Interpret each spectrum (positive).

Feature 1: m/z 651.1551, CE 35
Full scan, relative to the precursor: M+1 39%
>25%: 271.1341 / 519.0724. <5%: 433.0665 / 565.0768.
Ion formula C29H31O17+; adduct and structure open. This scan alone may not settle the call. Estimated probability 0.98. RT = 4873 s.
Peaks: 271.1341 = C17H19O3+

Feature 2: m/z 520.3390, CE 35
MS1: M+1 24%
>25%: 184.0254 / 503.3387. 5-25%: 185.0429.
Best ion formula, uncertain: C26H51NO7P+. This scan alone may not settle the call. Estimated probability 0.82. RT = 4895 s

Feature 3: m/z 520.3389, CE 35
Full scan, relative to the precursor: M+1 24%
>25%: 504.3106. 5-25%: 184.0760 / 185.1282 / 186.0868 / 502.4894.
Best ion formula, uncertain: C26H51NO7P+. Likely class: Glycerophospholipids. Estimated probability 0.72. RT = 4901 s.
Peaks: 184.0760 = C12H10NO+; 504.3106 = C25H47NO7P+ loss of CH4

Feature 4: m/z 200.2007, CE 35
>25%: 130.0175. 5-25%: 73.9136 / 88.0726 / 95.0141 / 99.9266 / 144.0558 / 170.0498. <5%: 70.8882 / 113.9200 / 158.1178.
Best ion formula, uncertain: C12H26NO+. This scan alone may not settle the call. Much of the strong signal is not assigned to this ion. The spectrum may be mixed. RT = 4868 s

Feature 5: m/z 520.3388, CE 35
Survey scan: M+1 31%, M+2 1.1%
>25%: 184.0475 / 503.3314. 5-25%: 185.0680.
Best ion formula, uncertain: C26H51NO7P+. This scan alone may not settle the call. Much of the strong signal is not assigned to this ion. RT = 4896 s

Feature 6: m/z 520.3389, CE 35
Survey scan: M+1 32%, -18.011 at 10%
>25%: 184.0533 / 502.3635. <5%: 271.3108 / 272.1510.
Best ion formula, uncertain: C26H51NO7P+. This scan alone may not settle the call. Much of the strong signal is not assigned to this ion. RT = 4890 s

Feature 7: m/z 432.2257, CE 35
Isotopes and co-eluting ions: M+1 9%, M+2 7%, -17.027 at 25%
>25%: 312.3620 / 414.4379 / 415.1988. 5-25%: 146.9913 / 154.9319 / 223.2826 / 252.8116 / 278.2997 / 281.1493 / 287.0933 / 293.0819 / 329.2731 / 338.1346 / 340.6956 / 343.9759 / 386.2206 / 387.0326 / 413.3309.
Precursor loses NH3 to 415.1988, CH2O2 to 386.2206. RT = 4873 s

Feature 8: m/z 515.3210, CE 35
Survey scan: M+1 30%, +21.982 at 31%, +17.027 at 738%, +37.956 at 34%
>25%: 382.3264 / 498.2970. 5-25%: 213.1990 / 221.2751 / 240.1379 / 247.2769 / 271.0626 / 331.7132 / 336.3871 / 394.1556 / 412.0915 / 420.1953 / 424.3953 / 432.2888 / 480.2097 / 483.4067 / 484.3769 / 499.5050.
Best ion formula, uncertain: C27H47O9+. This ion alone may not settle the call. RT = 4867 s

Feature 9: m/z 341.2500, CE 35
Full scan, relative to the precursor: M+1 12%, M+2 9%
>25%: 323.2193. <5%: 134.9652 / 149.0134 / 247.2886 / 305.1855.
Best ion formula, uncertain: C20H37O2S+. This scan alone may not settle the call. Much of the strong signal is not assigned to this ion. RT = 4880 s

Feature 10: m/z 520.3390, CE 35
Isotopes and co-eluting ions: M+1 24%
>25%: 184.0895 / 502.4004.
Best ion formula, uncertain: C26H51NO7P+. Much of the strong signal is not assigned to this ion. RT = 4894 s

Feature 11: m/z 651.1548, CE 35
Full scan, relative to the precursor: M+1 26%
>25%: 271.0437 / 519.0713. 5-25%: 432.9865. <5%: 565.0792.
Ion formula C29H31O17+; adduct and structure open. This scan alone may not settle the call. Estimated probability 0.98. RT = 4875 s.
Peaks: 271.0437 = C11H11O8+

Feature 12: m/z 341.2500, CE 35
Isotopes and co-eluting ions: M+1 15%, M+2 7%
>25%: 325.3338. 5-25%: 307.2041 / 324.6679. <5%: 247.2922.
Best ion formula, uncertain: C20H37O2S+. This scan alone may not settle the call. Much of the strong signal is not assigned to this ion. RT = 4891 s

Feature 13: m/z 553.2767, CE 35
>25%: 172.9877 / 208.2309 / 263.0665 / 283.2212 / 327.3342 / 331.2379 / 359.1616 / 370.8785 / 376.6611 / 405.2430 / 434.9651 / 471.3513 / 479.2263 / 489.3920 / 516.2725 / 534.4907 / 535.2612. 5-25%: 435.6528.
Best ion formula, uncertain: C30H42NaO8+. Much of the strong signal is not assigned to this ion. The spectrum may be mixed. RT = 4869 s

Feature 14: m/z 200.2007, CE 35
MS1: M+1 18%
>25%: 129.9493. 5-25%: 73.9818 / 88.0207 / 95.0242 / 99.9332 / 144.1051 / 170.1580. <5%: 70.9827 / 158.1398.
Best ion formula, uncertain: C12H26NO+. Much of the strong signal is not assigned to this ion. RT = 4871 s

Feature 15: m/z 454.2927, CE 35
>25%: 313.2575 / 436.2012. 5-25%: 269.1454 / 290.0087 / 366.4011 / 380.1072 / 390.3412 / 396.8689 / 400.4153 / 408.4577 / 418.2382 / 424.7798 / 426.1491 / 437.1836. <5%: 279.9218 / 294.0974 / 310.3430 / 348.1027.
Ion formula C21H45NO7P+; adduct and structure open. This scan alone may not settle the call. RT = 4909 s

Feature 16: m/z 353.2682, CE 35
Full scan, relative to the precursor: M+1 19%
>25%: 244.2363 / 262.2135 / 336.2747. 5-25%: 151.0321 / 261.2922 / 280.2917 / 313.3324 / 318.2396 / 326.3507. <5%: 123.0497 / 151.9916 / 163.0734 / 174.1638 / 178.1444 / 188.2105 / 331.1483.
Ion formula C21H37O4+; adduct and structure open. This scan alone may not settle the call. Much of the strong signal is not assigned to this ion. RT = 4864 s

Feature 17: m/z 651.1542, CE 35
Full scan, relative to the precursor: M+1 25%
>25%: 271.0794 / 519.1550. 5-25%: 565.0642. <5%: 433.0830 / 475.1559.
Ion formula C29H31O17+; adduct and structure open. This scan alone may not settle the call. RT = 4908 s

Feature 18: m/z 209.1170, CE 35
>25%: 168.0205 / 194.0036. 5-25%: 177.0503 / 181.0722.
Best ion formula, uncertain: C12H17O3+. Much of the strong signal is not assigned to this ion. RT = 4889 s

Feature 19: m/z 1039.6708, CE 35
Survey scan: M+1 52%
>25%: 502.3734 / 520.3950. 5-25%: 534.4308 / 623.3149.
Best ion formula, uncertain: C52H101N2O14P2+. This ion alone may not settle the call. Much of the strong signal is not assigned to this ion. RT = 4910 s

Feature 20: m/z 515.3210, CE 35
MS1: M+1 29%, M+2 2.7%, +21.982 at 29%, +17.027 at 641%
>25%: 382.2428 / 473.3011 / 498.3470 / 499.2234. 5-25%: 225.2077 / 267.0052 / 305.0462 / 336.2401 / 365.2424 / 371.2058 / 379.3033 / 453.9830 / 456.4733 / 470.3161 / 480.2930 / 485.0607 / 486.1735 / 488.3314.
Best ion formula, uncertain: C27H47O9+. This ion alone may not settle the call. Much of the strong signal is not assigned to this ion. RT = 4863 s

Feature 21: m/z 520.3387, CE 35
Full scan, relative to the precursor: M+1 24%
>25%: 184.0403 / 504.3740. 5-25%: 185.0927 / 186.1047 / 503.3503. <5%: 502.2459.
Best ion formula, uncertain: C26H51NO7P+. This scan alone may not settle the call. Much of the strong signal is not assigned to this ion. RT = 4905 s

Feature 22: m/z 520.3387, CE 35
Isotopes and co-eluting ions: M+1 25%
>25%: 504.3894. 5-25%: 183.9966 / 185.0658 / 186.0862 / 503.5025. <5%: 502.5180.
Best ion formula, uncertain: C26H51NO7P+. This scan alone may not settle the call. Much of the strong signal is not assigned to this ion. RT = 4904 s

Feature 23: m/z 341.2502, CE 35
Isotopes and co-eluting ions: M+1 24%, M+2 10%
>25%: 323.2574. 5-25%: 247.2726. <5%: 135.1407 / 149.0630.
Best ion formula, uncertain: C20H37O2S+. This scan alone may not settle the call. Much of the strong signal is not assigned to this ion. RT = 4886 s

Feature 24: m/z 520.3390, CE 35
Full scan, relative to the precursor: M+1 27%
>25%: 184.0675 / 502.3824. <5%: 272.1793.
Best ion formula, uncertain: C26H51NO7P+. This scan alone may not settle the call. Much of the strong signal is not assigned to this ion. RT = 4892 s

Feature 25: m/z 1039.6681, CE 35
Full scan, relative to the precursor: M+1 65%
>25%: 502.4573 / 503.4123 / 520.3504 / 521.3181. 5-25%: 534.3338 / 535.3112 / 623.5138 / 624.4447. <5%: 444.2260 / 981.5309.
Best ion formula, uncertain: C52H101N2O14P2+. This ion alone may not settle the call. Much of the strong signal is not assigned to this ion. RT = 4908 s

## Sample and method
Listed for the study as a whole: Petroselinum crispum, blank sample
Mass spectrometer: LTQ-FT (Thermo Fisher Scientific)
Sample: organism: Petroselinum crispum; treatment: greenhouse grown, 34S labeled; tissue: shoot; cultivar: Paramount
Data set: LC-MS analysis of parsley
Repository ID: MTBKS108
